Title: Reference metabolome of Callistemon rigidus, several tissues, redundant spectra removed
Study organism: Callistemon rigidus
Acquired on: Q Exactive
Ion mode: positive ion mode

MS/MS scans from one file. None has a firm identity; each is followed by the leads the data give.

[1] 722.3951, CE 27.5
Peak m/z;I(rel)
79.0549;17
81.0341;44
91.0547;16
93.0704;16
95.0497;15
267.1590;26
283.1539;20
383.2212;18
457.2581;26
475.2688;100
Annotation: Ion formula probably C34H60NO15+. Confidence 0.63.
Peak assignments: 79.0549 C6H7+ | 81.0341 C5H5O+ | 91.0547 C7H7+ | 93.0704 C7H9+ | 95.0497 C6H7O+ | 267.1590 C15H23O4+ | 283.1539 C15H23O5+ | 383.2212 C24H31O4+

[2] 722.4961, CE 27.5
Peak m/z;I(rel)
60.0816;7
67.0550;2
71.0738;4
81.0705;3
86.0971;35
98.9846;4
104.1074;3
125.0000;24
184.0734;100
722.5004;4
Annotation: A weak lead: PC 29:1;O2, C37H72NO10P, [M+H]+. Confidence 0.52.
Peak assignments: 60.0816 C3H10N+ | 86.0971 C5H12N+ | 125.0000 C2H6O4P+ | 184.0734 C5H15NO4P+ | 722.5004 C37H73NO10P+ precursor

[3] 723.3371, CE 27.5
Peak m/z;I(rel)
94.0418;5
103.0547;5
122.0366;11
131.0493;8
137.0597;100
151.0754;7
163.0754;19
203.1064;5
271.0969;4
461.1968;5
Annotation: [M+H]+ of C40H50O12; a weak lead is COc1cc(CC(CO)C(CO)Cc2cc(OC)c(O)c(-c3cc(CC(CO)C(CO)Cc4ccc(O)c(OC)c4)cc(OC)c3O)c2)ccc1O or something close to it. Confidence 0.51.
Peak assignments: 103.0547 C8H7+ | 122.0366 C7H6O2+• | 131.0493 C9H7O+ | 137.0597 C8H9O2+ | 151.0754 C9H11O2+ | 163.0754 C10H11O2+ | 203.1064 C13H15O2+ | 461.1968 C28H29O6+
Ranked candidates for C40H50O12 [M+H]+: COc1cc(CC(CO)C(CO)Cc2cc(OC)c(O)c(-c3cc(CC(CO)C(CO)Cc4ccc(O)c(OC)c4)cc(OC)c3O)c2)ccc1O: 0.32 | COc1cc(CC(CO)C(COOCC(Cc2ccc(O)c(OC)c2)C(CO)Cc2ccc(O)c(OC)c2)Cc2ccc(O)c(OC)c2)ccc1O: 0.07 | not listed: 0.61

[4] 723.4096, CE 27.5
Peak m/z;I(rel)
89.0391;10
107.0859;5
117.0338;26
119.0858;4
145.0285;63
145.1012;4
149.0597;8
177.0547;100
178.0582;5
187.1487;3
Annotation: Ion formula probably C42H59O10+. Confidence 0.60.
Peak assignments: 89.0391 C7H5+ | 107.0859 C8H11+ | 117.0338 C8H5O+ | 119.0858 C9H11+ | 145.0285 C9H5O2+ | 149.0597 C9H9O2+ | 177.0547 C10H9O3+

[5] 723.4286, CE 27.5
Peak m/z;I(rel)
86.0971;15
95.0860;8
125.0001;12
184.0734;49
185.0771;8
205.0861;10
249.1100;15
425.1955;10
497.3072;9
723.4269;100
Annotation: By mass alone: 95.0860 C7H11+, 86.0971 C5H12N+.

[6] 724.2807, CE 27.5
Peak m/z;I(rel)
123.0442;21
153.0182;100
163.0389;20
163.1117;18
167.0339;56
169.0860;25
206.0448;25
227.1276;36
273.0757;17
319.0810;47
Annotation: Ion formula probably C34H46NO16+. Confidence 0.60.
Peak assignments: 123.0442 C7H7O2+ | 153.0182 C7H5O4+ | 163.0389 C9H7O3+ | 163.1117 C11H15O+ | 167.0339 C8H7O4+ | 169.0860 C9H13O3+ | 206.0448 C10H8NO4+ | 227.1276 C12H19O4+ | 273.0757 C15H13O5+ | 319.0810 C16H15O7+

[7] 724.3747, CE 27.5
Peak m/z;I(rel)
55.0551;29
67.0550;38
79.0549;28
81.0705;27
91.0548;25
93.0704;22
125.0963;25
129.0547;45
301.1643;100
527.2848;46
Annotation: Ion C33H58NO16+, likely [M+NH4]+ of C33H54O16; structure open. Confidence 0.76.
Peak assignments: 55.0551 C4H7+ | 67.0550 C5H7+ | 79.0549 C6H7+ | 81.0705 C6H9+ | 91.0548 C7H7+ | 93.0704 C7H9+ | 125.0963 C8H13O+ | 129.0547 C6H9O3+ | 301.1643 C15H25O6+ | 527.2848 C27H43O10+ loss of C6H15NO6

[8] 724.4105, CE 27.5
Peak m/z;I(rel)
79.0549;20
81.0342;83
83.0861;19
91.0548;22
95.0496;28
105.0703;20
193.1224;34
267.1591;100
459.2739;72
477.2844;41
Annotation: By mass alone: 105.0703 C8H9+, 95.0496 C6H7O+, 91.0548 C7H7+, 83.0861 C6H11+, 81.0342 C5H5O+, 79.0549 C6H7+. Commonly read as 91.0548 (benzyl or tropylium), though other structures fit.
